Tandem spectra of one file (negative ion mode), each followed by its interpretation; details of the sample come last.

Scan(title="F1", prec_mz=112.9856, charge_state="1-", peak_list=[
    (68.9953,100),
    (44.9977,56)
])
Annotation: Likely Trifluoroacetic acid, O=C(O)C(F)(F)F (C2HF3O2, [M-H]-). Eluted at 486 s. Energy setting: 35.
Peak formulas, by exact mass: 68.9953: CF3- loss of CO2
Ranked candidates for C2HF3O2 [M-H]-: Trifluoroacetic acid, O=C(O)C(F)(F)F (0.81); not listed (0.19)

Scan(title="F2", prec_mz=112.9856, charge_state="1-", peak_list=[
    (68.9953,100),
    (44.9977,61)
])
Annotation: Likely Trifluoroacetic acid, O=C(O)C(F)(F)F (C2HF3O2, [M-H]-). Eluted at 483 s. Energy setting: 35.
Peak formulas, by exact mass: 68.9953: CF3- loss of CO2
Ranked candidates for C2HF3O2 [M-H]-: Trifluoroacetic acid, O=C(O)C(F)(F)F (0.81); not listed (0.19)

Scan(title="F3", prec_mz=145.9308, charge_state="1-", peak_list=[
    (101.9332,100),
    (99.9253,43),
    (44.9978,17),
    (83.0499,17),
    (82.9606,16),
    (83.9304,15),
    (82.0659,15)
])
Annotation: Likely inorganic or metal-containing ion. Eluted at 486 s. Energy setting: 35.

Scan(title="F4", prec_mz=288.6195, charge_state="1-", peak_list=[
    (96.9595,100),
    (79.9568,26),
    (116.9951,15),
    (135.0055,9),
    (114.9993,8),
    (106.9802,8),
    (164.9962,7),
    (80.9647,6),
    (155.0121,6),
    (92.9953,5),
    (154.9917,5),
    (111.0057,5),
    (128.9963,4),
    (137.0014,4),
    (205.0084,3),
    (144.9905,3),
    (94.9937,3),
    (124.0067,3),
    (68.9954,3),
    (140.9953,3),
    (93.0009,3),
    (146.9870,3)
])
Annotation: Likely inorganic or metal-containing ion. A better scan would help confirm this. The spectrum may be mixed. Eluted at 485 s. Energy setting: 35.

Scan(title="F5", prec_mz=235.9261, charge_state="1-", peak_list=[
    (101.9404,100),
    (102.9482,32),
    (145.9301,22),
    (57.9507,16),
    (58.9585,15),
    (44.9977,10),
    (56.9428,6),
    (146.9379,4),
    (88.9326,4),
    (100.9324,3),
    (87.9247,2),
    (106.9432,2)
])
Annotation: Likely inorganic or metal-containing ion. Eluted at 487 s. Energy setting: 35.

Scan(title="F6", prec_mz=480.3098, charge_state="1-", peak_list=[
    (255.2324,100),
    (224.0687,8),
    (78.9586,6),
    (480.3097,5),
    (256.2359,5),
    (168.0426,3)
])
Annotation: Likely formula C23H48NO7P ([M-H]-, ion C23H47NO7P-). Eluted at 485 s. Energy setting: 35.
Peak formulas, by exact mass: 78.9586: O3P-; 224.0687: C7H15NO5P-; 255.2324: C16H31O2-; 480.3097: precursor
Ranked candidates for C23H48NO7P [M-H]-: CCCCCCCCCCCCCCCC(=O)OCC(O)COP(=O)(O)OCCN(C)C (0.30); not listed (0.70)

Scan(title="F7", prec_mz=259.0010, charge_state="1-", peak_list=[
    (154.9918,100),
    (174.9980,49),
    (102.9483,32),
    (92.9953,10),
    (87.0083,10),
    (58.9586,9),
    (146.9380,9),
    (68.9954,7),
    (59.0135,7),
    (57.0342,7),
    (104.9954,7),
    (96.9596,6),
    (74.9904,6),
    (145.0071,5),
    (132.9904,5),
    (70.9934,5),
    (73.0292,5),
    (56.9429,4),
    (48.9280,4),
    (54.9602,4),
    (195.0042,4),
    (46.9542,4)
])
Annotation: No confident match or formula. Eluted at 487 s. Energy setting: 35.

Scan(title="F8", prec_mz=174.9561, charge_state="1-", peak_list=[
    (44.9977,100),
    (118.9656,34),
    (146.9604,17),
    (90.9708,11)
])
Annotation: Likely inorganic or metal-containing ion. Eluted at 485 s. Energy setting: 35.

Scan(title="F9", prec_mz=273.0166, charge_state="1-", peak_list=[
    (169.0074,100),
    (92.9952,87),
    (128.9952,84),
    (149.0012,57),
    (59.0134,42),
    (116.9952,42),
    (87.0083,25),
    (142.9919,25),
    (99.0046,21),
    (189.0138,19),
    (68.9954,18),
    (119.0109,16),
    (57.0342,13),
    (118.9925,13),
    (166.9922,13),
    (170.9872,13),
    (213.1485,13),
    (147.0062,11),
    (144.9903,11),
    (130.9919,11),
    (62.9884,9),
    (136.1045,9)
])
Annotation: Not annotated. Eluted at 488 s. Energy setting: 35.

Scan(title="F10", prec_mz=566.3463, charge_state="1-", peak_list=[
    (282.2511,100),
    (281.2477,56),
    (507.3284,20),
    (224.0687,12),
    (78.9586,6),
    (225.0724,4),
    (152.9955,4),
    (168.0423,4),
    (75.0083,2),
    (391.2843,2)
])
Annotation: Ion formula C27H53NO9P-; adduct and structure open. Much of the strong signal is not assigned to this ion. Eluted at 484 s. Energy setting: 35.

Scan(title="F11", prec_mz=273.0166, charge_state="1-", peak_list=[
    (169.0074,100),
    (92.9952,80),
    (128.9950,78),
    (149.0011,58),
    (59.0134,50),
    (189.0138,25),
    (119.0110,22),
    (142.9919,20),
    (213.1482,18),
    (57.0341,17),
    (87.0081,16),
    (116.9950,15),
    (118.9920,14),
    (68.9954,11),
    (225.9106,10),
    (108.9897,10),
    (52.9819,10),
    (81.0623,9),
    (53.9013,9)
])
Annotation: Unassigned. Eluted at 484 s. Energy setting: 35.

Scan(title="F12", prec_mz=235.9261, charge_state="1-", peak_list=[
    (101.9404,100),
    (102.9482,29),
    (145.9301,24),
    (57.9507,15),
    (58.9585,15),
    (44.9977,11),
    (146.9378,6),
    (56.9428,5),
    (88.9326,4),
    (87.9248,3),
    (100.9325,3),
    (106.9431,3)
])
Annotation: Likely inorganic or metal-containing ion. Eluted at 484 s. Energy setting: 35.

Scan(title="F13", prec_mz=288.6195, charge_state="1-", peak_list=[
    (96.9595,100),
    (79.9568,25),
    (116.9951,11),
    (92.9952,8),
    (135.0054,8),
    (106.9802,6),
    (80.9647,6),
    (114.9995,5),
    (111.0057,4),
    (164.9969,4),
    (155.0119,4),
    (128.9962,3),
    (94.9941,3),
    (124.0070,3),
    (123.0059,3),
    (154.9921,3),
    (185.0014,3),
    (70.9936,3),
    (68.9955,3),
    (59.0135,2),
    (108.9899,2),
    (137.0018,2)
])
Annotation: Likely inorganic or metal-containing ion. The spectrum may be mixed. Eluted at 482 s. Energy setting: 35.

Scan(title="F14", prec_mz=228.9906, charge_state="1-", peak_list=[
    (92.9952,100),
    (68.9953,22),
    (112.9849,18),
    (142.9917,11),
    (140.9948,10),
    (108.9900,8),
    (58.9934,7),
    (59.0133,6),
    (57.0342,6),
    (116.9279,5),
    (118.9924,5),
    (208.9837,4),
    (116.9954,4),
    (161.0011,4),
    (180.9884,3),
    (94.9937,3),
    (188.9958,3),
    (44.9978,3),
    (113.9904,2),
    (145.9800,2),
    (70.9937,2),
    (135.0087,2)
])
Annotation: Not annotated. Eluted at 488 s. Energy setting: 35.

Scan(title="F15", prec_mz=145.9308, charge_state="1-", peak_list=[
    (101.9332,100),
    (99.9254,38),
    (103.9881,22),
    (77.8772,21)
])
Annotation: Likely inorganic or metal-containing ion. Eluted at 482 s. Energy setting: 35.

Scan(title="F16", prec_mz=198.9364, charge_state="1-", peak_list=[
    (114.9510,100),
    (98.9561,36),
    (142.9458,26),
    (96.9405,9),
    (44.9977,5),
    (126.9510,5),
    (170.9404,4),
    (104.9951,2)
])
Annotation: Likely inorganic or metal-containing ion. Eluted at 483 s. Energy setting: 35.

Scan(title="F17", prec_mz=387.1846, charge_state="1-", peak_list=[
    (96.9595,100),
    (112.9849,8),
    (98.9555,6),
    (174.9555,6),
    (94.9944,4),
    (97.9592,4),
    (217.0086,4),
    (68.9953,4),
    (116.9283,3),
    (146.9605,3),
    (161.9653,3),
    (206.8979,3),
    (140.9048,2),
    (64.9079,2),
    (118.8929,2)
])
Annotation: Formula candidates: C19H31O6S- 0.23. Eluted at 482 s. Energy setting: 35.

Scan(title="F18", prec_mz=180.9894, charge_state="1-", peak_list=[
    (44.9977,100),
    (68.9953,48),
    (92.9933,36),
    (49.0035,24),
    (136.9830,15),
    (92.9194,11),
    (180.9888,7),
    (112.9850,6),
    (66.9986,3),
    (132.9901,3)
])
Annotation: Ion formula C4F7-; adduct and structure open. This ion alone may not settle the call. Much of the strong signal is not assigned to this ion. Eluted at 487 s. Energy setting: 35.

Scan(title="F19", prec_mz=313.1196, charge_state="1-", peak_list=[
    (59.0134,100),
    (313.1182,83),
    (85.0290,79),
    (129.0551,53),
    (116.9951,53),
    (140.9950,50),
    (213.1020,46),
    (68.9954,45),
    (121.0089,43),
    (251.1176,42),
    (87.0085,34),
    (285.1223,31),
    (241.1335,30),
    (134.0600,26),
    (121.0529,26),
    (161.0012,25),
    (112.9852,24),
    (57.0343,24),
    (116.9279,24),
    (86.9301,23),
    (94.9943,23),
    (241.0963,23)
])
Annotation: Likely formula C17H18N2O4 ([M-H]-, ion C17H17N2O4-). A better scan would help confirm this. Eluted at 482 s. Energy setting: 35.
Peak formulas, by exact mass: 57.0343: C3H5O-; 59.0134: C2H3O2-; 85.0290: C4H5O2-; 87.0085: C3H3O3-; 121.0529: C7H7NO-•; 129.0551: C6H9O3-; 134.0600: C8H8NO-; 213.1020: C13H13N2O-; 241.0963: C14H13N2O2- loss of C3H4O2; 241.1335: C15H17N2O- loss of C2O3; 251.1176: C16H15N2O- loss of CH2O3; 285.1223: C16H17N2O3- loss of CO; 313.1182: precursor
Ranked candidates for C17H18N2O4 [M-H]-: C=CC1=C(C)C(=O)NC1=Cc1[nH]c(C=O)c(CCC(=O)O)c1C (0.22); C=CC1=C(C)C(=Cc2[nH]c(C=O)c(CCC(=O)O)c2C)NC1=O (0.15); not listed (0.63)

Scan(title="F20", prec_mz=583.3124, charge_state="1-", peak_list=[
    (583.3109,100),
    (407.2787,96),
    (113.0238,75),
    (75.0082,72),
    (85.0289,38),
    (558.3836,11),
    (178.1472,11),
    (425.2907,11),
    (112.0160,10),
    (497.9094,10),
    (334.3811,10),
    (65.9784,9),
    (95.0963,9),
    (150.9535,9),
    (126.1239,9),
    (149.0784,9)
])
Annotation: Tentatively CC(CCC(=O)O)C1CCC2C3C(OC4OC(C(=O)O)C(O)C(O)C4O)C(O)C4CC(O)CCC4(C)C3CCC12C or a related isomer (C30H48O11, [M-H]-). Eluted at 483 s. Energy setting: 35.
Peak formulas, by exact mass: 75.0082: C2H3O3-; 85.0289: C4H5O2-; 112.0160: C5H4O3-•; 113.0238: C5H5O3-; 407.2787: C24H39O5-; 583.3109: precursor
Ranked candidates for C30H48O11 [M-H]-: CC(CCC(=O)O)C1CCC2C3C(OC4OC(C(=O)O)C(O)C(O)C4O)C(O)C4CC(O)CCC4(C)C3CCC12C (0.14); Cholic acid glucuronide, CC(CCC(=O)O)C1CCC2C3C(O)CC4CC(OC5OC(C(=O)O)C(O)C(O)C5O)CCC4(C)C3CC(O)C12C (0.05); hyocholate 6-O-(beta-glucuronate), CC(CCC(=O)O)C1CCC2C3C(O)C(OC4OC(C(=O)O)C(O)C(O)C4O)C4CC(O)CCC4(C)C3CCC12C (0.04); hyocholoyl-24-O-(beta-glucuronate), CC(CCC(=O)OC1OC(C(=O)O)C(O)C(O)C1O)C1CCC2C3C(O)C(O)C4CC(O)CCC4(C)C3CCC12C (0.04); not listed (0.73)

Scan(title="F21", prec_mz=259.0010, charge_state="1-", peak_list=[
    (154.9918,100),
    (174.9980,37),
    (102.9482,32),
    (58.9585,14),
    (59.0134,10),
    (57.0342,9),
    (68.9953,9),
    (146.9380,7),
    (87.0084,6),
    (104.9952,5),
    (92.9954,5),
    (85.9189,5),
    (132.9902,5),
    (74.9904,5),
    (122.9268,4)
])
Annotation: Not annotated. Eluted at 483 s. Energy setting: 35.

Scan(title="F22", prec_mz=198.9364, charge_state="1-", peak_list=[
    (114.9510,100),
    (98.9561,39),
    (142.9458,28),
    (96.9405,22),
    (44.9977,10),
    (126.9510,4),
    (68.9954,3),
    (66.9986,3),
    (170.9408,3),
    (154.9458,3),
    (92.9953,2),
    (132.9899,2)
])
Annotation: Likely inorganic or metal-containing ion. Eluted at 486 s. Energy setting: 35.

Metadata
Sample origin: Homo sapiens
Mass spectrometer: Thermo Orbitrap Fusion Lumos Tribrid
Run details: method: reversed-phase negative; time: day 28 after CAR T infusion; clinical group: leukemia, long-term responder to CD19 CAR T therapy; material: bone marrow serum; treatment: CD19 CAR T cell therapy; sample source: Bone marrow serum
Data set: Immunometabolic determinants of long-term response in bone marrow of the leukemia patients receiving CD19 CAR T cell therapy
